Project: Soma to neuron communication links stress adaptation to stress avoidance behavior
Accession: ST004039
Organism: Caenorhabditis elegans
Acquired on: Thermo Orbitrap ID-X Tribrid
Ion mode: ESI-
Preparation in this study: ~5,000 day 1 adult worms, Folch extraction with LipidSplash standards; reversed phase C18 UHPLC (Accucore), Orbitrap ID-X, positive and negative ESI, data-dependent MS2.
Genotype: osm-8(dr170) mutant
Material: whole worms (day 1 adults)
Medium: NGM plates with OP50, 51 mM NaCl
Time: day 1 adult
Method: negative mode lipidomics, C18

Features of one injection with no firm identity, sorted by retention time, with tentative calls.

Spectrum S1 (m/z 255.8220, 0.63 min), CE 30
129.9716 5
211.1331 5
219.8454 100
Likely inorganic or metal-containing ion. A better scan would help confirm this. Confidence 0.78. The spectrum may be mixed.

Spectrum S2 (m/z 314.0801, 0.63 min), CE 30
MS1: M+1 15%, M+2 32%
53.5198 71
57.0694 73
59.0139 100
Best ion formula, uncertain: C14H17ClNO5-. Another ion of the same compound would help confirm this. Much of the strong signal is not assigned to this ion.

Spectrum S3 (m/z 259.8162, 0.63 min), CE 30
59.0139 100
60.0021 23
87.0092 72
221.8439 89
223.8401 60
Losses from the precursor: HCl to 223.8401. The spectrum may be mixed.

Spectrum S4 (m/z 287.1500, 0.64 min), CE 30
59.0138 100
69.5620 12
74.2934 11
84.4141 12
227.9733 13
Ion formula C14H23O6-; adduct and structure open. A better scan would help confirm this. Confidence 0.95. The spectrum may be mixed.

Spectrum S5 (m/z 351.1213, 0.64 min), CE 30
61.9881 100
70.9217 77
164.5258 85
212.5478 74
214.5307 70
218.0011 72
Best ion formula, uncertain: C15H24ClO7-. Another ion of the same compound would help confirm this. Much of the strong signal is not assigned to this ion. The spectrum may be mixed.

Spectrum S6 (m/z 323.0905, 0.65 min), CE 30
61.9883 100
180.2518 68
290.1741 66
Best ion formula, uncertain: C13H20ClO7-. Another ion of the same compound would help confirm this. Much of the strong signal is not assigned to this ion. The spectrum may be mixed.

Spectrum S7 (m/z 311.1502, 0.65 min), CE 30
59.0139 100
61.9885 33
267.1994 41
Best ion formula, uncertain: C16H23O6-. Another ion of the same compound would help confirm this. Confidence 0.66. The spectrum may be mixed.

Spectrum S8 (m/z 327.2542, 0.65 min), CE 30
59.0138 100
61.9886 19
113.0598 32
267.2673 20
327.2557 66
Best ion formula, uncertain: C19H35O4-. Confidence 0.87. The spectrum may be mixed.

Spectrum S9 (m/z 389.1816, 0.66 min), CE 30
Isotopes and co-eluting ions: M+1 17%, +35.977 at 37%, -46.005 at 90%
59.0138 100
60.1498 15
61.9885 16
Ion formula C18H29O9-; adduct and structure open. A better scan would help confirm this. Confidence 0.96.

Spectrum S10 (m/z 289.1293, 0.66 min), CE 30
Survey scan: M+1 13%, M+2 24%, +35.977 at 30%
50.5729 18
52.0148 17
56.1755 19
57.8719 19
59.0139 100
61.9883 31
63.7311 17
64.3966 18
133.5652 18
Best ion formula, uncertain: C13H21O7-. Much of the strong signal is not assigned to this ion.

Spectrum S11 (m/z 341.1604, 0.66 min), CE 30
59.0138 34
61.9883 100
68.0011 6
Best ion formula, uncertain: C17H25O7-. A better scan would help confirm this. Much of the strong signal is not assigned to this ion. The spectrum may be mixed.

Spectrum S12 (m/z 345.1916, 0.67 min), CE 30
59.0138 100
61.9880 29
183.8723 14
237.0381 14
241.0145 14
Best ion formula, uncertain: C17H29O7-. Confidence 0.62. The spectrum may be mixed.

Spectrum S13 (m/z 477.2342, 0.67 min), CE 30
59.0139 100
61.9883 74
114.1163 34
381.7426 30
Best ion formula, uncertain: C22H37O11-. A better scan would help confirm this. Much of the strong signal is not assigned to this ion. The spectrum may be mixed.

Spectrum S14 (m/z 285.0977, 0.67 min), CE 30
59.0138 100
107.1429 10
Ion formula C13H17O7-; adduct and structure open. A better scan would help confirm this. Confidence 0.90. The spectrum may be mixed.

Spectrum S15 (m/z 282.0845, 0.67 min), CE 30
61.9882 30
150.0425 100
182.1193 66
Losses from the precursor: C5H8O4 to 150.0425. Best ion formula, uncertain: C10H12N5O5-. A better scan would help confirm this. Confidence 0.85. The spectrum may be mixed.
